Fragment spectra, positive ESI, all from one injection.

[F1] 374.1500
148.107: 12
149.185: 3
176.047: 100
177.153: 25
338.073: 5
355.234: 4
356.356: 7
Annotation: Tentative composition C19H21FN3O4+. A better scan would help confirm this. Confidence 0.71. Retention time: 223 s.
Peak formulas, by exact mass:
148.107 C5H14N3O2+
176.047 C5H7FN3O3+

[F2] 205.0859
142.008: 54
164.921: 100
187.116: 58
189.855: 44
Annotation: Tentative composition C12H13O3+. A better scan would help confirm this. Retention time: 223 s.

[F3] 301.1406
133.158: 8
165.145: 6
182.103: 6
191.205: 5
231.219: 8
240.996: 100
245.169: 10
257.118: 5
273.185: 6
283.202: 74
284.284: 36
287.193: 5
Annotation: The ion is C16H22NaO4+. This ion alone may not settle the call. Retention time: 227 s.

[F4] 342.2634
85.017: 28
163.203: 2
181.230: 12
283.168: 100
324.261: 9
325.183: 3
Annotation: The ion is C19H36NO4+. A better scan would help confirm this. Some main peaks are unassigned, so the spectrum may be mixed. Retention time: 240 s.

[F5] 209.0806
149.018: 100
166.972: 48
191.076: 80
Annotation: Tentative composition C11H13O4+. A better scan would help confirm this. Some main peaks are unassigned, so the spectrum may be mixed. Retention time: 243 s.

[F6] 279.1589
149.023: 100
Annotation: Likely formula C16H22O4 ([M+H]+, ion C16H23O4+). Class: Benzene and substituted derivatives. Confidence 0.77. Retention time: 244 s.
Candidates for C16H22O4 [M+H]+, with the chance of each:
Dibutyl phthalate, CCCCOC(=O)c1ccccc1C(=O)OCCCC, p=0.27
Diisobutyl phthalate, CC(C)COC(=O)c1ccccc1C(=O)OCC(C)C, p=0.08
Octyl hydrogen phthalate, CCCCCCCCOC(=O)c1ccccc1C(=O)O, p=0.06
none of these, p=0.59
Peak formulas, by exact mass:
149.023 C8H5O3+

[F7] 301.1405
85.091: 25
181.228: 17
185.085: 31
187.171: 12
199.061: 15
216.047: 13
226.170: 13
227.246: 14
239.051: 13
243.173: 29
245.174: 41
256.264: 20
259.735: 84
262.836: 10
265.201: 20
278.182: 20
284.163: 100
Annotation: The ion is C16H22NaO4+. This ion alone may not settle the call. Retention time: 246 s.

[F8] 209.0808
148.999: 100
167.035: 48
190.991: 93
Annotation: Tentative composition C11H13O4+. A better scan would help confirm this. Some main peaks are unassigned, so the spectrum may be mixed. Retention time: 250 s.

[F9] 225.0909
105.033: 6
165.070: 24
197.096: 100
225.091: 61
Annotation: [M+H-H2O]+ of C15H14O3; best candidate, uncertain: methyl 2-hydroxy-2,2-diphenylacetate, COC(=O)C(O)(c1ccccc1)c1ccccc1. Confidence 0.69. Retention time: 253 s.
Candidates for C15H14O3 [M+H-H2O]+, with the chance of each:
methyl 2-hydroxy-2,2-diphenylacetate, COC(=O)C(O)(c1ccccc1)c1ccccc1, p=0.69
none of these, p=0.31
Peak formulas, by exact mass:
105.033 C7H5O+
165.070 C13H9+ (loss of C2H4O2)
197.096 C14H13O+ (loss of CO)
225.091 C15H13O2+ (precursor)

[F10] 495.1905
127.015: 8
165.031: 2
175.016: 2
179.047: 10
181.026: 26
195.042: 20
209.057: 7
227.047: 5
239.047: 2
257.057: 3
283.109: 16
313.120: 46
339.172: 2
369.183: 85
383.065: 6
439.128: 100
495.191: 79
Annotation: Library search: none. Candidate ion formulas, none certain: C21H37O9P2+, score 0.81. The first would be C21H36O9P2 as [M+H]+. Assuming C21H37O9P2+: fragment formulas: 439.128 C17H29O9P2+, 383.065 C13H21O9P2+, 369.183 C19H30O5P+, 313.120 C15H22O5P+, 283.109 C14H20O4P+, 227.047 C10H12O4P+, 209.057 C7H14O5P+, 195.042 C6H12O5P+, 181.026 C5H10O5P+, 179.047 C6H12O4P+, 127.015 C2H8O4P+. Mass differences fit C4H8 to 439.128. Retention time: 254 s.

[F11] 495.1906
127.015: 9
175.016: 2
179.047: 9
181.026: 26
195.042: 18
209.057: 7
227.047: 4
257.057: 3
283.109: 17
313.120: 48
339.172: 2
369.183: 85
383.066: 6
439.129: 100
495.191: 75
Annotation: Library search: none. Candidate ion formulas, none certain: C21H37O9P2+, score 0.59. The first would be C21H36O9P2 as [M+H]+. Assuming C21H37O9P2+: main product ions: 439.129 C17H29O9P2+, 383.066 C13H21O9P2+, 369.183 C19H30O5P+, 313.120 C15H22O5P+, 283.109 C14H20O4P+, 227.047 C10H12O4P+, 209.057 C7H14O5P+, 195.042 C6H12O5P+, 181.026 C5H10O5P+, 179.047 C6H12O4P+, 127.015 C2H8O4P+. Mass differences fit C4H8 to 439.129. Retention time: 262 s.

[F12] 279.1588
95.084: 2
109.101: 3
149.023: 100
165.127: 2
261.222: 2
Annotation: [M+H]+ of C16H22O4; a weak lead is Dibutyl phthalate, CCCCOC(=O)c1ccccc1C(=O)OCCCC or something close to it. Class: Benzene and substituted derivatives. Confidence 0.52. Retention time: 269 s.
Candidates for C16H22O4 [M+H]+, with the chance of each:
Dibutyl phthalate, CCCCOC(=O)c1ccccc1C(=O)OCCCC, p=0.52
Diisobutyl phthalate, CC(C)COC(=O)c1ccccc1C(=O)OCC(C)C, p=0.07
MEHP, CCCCC(CC)COC(=O)c1ccccc1C(=O)O, p=0.05
none of these, p=0.36
Peak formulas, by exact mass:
149.023 C8H5O3+

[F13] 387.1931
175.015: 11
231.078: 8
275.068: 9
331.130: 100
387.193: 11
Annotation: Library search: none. Candidate ion formulas, none certain: C19H32O6P+, score 0.20. Mass differences fit C4H8 to 331.130. Retention time: 275 s.

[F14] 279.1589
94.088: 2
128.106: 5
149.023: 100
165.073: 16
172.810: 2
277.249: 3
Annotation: Likely formula C16H22O4 ([M+H]+, ion C16H23O4+). Class: Benzene and substituted derivatives. Confidence 0.90. Retention time: 280 s.
Candidates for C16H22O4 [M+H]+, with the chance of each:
Diisobutyl phthalate, CC(C)COC(=O)c1ccccc1C(=O)OCC(C)C, p=0.33
Dibutyl phthalate, CCCCOC(=O)c1ccccc1C(=O)OCCCC, p=0.09
MEHP, CCCCC(CC)COC(=O)c1ccccc1C(=O)O, p=0.05
Octyl hydrogen phthalate, CCCCCCCCOC(=O)c1ccccc1C(=O)O, p=0.03
2-Methyl butyl propyl phthalate, CCCOC(=O)c1ccccc1C(=O)OCC(C)CC, p=0.03
none of these, p=0.47
Peak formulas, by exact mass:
149.023 C8H5O3+

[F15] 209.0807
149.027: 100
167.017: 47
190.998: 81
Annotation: Tentative composition C11H13O4+. A better scan would help confirm this. Some main peaks are unassigned, so the spectrum may be mixed. Retention time: 292 s.

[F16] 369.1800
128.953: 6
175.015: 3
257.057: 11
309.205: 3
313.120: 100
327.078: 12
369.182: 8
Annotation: Tentative composition C21H25N2O4+. A better scan would help confirm this. Retention time: 295 s.

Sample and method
Mass spectrometer: LTQ Velos ETD
Run type: pooled QC
Method: LC-MS/MS lipidomics, positive mode
Study: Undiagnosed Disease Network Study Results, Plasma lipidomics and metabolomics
